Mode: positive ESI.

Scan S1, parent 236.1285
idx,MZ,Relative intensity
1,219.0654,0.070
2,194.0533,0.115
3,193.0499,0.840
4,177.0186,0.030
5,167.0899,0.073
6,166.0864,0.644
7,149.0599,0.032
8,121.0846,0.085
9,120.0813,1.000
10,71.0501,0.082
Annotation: Tentatively Phe-C4:0, CCCC(=O)NC(Cc1ccccc1)C(=O)O (C13H17NO3, [M+H]+). Confidence 0.50. Eluted at 366 s.
Structure candidates for C13H17NO3 [M+H]+, most likely first: 50% Phe-C4:0, CCCC(=O)NC(Cc1ccccc1)C(=O)O | 18% 2-(2-methylpropanoylamino)-3-phenylpropanoic acid, CC(C)C(=O)NC(Cc1ccccc1)C(=O)O | 32% not listed

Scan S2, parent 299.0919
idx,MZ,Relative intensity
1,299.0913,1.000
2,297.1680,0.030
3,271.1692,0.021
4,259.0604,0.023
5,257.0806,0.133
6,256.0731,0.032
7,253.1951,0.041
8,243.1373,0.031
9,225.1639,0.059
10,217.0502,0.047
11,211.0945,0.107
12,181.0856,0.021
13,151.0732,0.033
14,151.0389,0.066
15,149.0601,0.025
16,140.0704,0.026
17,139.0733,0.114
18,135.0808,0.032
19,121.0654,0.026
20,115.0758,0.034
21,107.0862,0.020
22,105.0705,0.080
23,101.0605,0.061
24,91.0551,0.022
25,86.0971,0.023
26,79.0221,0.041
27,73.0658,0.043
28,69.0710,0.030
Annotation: Fragments with one fitting formula: 135.0808 C9H11O+, 115.0758 C6H11O2+, 105.0705 C8H9+, 101.0605 C5H9O2+, 73.0658 C4H9O+. Eluted at 367 s.

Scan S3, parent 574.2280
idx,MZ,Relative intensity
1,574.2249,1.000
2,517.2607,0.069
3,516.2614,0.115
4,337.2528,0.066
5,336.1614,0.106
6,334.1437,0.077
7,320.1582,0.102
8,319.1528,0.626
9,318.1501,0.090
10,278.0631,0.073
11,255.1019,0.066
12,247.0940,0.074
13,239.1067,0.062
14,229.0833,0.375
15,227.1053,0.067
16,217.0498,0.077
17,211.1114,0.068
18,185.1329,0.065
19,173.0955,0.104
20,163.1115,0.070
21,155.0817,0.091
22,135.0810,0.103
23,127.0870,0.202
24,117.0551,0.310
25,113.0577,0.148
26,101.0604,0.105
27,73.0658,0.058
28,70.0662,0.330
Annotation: Fragments with one fitting formula: 135.0810 C9H11O+, 127.0870 C6H11N2O+, 117.0551 C5H9O3+, 101.0604 C5H9O2+, 73.0658 C4H9O+. Eluted at 367 s.

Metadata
Sample origin: Fusarium fujikuroi
Instrument: Q Exactive
Treatment: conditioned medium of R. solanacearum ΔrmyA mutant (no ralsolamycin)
Material: culture extract
Medium: low-nitrogen ICI medium (6 mM NH4NO3)
Study: Fusarium
Tags: Co-Culture 10% ICI 100% ICI
